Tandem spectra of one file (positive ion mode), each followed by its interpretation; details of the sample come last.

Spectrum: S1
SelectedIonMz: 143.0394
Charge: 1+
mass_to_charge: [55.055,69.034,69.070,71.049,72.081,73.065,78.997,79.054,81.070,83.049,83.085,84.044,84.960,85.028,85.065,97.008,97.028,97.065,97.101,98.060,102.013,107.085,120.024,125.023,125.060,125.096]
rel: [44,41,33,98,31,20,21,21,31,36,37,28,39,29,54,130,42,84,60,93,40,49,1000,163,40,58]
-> Low-mass fragments fit 98.060 C5H8NO+, 97.065 C6H9O+, 71.049 C4H7O+. It comes off at 1.4 min.

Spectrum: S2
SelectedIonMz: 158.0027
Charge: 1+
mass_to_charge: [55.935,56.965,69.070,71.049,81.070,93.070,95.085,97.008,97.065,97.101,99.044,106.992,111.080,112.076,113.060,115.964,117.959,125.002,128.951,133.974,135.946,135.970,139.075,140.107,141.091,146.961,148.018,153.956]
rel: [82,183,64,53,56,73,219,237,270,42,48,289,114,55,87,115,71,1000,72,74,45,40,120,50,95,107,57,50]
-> No annotation. It comes off at 1.4 min.

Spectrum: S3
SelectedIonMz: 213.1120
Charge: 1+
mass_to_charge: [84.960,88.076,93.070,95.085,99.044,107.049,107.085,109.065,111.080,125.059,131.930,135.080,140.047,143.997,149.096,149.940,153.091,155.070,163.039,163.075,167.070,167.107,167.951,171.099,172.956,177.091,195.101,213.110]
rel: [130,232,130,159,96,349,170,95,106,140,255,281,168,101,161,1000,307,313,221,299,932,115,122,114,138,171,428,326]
annotation: [null,null,"C7H9+","C7H11+","C5H7O2+","C7H7O+","C8H11+","C7H9O+","C7H11O+","C7H9O2+ loss of C4H8O2",null,"C9H11O+ loss of C2H6O3","C7H8O3+•",null,"C10H13O+ loss of CH2O2 + H2O",null,"C9H13O2+ loss of C2H4O2","C8H11O3+ loss of C3H6O",null,"C10H11O2+ loss of CH6O2","C9H11O3+ loss of C2H6O","C10H15O2+ loss of CH2O2",null,null,null,"C11H13O2+ loss of 2 H2O","C11H15O3+ loss of H2O","C11H17O4+ (precursor)"]
-> Ion C11H17O4+, likely [M+H]+ of C11H16O4; structure open. Confidence 0.97. It comes off at 1.5 min.

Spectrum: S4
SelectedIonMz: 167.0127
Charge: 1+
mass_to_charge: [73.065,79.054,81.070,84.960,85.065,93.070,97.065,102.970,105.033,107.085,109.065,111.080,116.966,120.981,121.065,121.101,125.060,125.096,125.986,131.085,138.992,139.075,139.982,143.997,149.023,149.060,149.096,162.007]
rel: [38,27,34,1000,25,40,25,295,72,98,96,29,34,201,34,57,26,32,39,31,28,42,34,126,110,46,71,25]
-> Likely inorganic or metal-containing ion. Confidence 0.80. It comes off at 1.5 min.

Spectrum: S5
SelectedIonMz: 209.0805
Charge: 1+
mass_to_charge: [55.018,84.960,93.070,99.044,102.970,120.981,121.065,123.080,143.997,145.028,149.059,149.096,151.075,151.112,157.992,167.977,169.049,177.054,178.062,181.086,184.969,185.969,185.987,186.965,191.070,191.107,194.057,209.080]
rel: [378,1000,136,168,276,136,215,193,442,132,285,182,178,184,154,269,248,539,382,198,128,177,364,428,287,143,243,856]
annotation: ["C3H3O+",null,"C7H9+","C5H7O2+",null,null,"C8H9O+ loss of C3H4O3","C8H11O+ loss of C3H2O3",null,"C9H5O2+ loss of C2H8O2","C9H9O2+ loss of C2H4O2",null,"C9H11O2+ loss of C2H2O2",null,null,null,"C8H9O4+ loss of C3H4","C10H9O3+ loss of CH4O","C10H10O3+•","C10H13O3+ loss of CO",null,null,null,null,"C11H11O3+ loss of H2O",null,"C10H10O4+•","C11H13O4+ (precursor)"]
-> Composition C11H13O4+; not identified further. This scan alone may not settle the call. Confidence 0.98. It comes off at 1.5 min.

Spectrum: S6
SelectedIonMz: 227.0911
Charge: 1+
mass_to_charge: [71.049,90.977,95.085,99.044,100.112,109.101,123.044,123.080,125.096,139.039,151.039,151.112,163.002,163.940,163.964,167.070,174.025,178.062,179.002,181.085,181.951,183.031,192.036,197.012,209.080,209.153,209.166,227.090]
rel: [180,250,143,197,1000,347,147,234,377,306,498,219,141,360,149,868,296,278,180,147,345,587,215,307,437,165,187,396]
annotation: ["C4H7O+",null,"C7H11+","C5H7O2+",null,"C8H13+","C7H7O2+","C8H11O+","C8H13O+","C7H7O3+ loss of C4H8O2","C8H7O3+ loss of C3H8O2",null,null,null,null,"C9H11O3+ loss of C2H4O2",null,"C10H10O3+•",null,"C10H13O3+ loss of CH2O2",null,null,null,null,"C11H13O4+ loss of H2O",null,null,"C11H15O5+ (precursor)"]
-> Ion C11H15O5+, likely [M+H]+ of C11H14O5; structure open. Confidence 0.93. It comes off at 1.5 min.

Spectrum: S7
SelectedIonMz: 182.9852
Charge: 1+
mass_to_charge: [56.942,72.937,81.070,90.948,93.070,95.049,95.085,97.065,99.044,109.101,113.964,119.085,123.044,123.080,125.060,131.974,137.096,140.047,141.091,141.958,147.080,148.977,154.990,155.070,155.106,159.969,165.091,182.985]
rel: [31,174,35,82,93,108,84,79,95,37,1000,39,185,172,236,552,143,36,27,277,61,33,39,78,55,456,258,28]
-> Likely iron adduct ion: FeC5H7N2O2+. This scan alone may not settle the call. Confidence 0.92. It comes off at 1.5 min.

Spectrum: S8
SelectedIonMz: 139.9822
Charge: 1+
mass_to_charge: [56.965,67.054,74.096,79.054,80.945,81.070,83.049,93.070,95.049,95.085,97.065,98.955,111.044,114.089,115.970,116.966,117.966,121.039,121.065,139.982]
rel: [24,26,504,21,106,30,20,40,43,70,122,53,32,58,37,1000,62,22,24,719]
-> Likely inorganic or metal-containing ion. This scan alone may not settle the call. Confidence 0.78. It comes off at 1.5 min.

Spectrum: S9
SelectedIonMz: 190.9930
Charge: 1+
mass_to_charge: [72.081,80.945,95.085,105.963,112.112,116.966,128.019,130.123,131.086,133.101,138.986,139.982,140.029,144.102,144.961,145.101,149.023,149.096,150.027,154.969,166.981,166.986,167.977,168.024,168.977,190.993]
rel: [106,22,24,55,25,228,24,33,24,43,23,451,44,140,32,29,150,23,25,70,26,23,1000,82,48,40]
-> Likely inorganic or metal-containing ion. Confidence 0.80. It comes off at 1.5 min.

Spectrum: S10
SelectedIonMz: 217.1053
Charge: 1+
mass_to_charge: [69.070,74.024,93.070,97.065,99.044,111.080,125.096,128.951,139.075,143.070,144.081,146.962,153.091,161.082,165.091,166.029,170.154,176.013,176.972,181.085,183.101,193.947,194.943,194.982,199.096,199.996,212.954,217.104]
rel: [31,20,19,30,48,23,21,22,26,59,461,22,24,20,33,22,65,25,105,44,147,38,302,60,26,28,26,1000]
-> Low-mass fragments fit 143.070 C7H11O3+, 139.075 C8H11O2+, 99.044 C5H7O2+, 97.065 C6H9O+, 69.070 C5H9+. It comes off at 1.5 min.

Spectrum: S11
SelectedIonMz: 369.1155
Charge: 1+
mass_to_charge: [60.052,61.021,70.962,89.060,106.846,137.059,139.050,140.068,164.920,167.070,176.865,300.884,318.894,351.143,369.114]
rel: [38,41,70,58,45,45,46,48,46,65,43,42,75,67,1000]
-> Ion formula probably C15H22NaO9+. This scan alone may not settle the call. It comes off at 1.5 min.

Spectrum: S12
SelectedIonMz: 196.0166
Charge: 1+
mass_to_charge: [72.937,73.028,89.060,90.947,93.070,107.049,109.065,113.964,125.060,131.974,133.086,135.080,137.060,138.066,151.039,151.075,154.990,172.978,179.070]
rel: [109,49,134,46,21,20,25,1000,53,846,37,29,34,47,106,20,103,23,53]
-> Likely iron adduct ion: FeC6H10N3O+. Confidence 0.73. It comes off at 1.5 min.

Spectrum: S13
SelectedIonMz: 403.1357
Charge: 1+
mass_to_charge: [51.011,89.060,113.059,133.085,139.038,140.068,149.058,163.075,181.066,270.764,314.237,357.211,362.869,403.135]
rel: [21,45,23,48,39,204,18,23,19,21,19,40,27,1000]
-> Ion formula probably C19H24NaO8+. This scan alone may not settle the call. It comes off at 1.6 min.

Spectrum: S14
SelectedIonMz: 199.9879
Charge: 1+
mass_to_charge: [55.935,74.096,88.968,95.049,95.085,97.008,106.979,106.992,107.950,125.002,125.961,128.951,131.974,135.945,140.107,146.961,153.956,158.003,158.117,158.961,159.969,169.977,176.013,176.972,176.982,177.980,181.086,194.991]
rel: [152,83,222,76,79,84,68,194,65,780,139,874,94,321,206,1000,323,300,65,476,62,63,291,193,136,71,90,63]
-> Likely iron adduct ion: FeC5H8N2O3+. Confidence 0.95. It comes off at 1.6 min.

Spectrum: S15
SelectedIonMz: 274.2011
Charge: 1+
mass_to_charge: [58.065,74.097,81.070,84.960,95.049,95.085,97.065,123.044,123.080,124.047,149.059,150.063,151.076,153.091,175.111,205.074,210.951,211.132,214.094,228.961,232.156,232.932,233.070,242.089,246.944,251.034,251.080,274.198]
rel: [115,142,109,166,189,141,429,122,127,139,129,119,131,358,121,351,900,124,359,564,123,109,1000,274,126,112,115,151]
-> Composition C14H28NO4+; not identified further. This scan alone may not settle the call. Much of the strong signal is not assigned to this ion. It comes off at 1.6 min.

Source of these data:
Source given for the study: built environment
MS platform: Q Exactive
Preparation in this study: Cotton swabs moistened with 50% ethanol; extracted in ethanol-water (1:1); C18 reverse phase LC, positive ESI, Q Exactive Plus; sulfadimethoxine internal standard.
Sample metadata: setting: office building; surface location: stair_handrail; material: metal surface swab; extract: 50% ethanol; method: C18 positive ESI Q Exactive Plus
Project: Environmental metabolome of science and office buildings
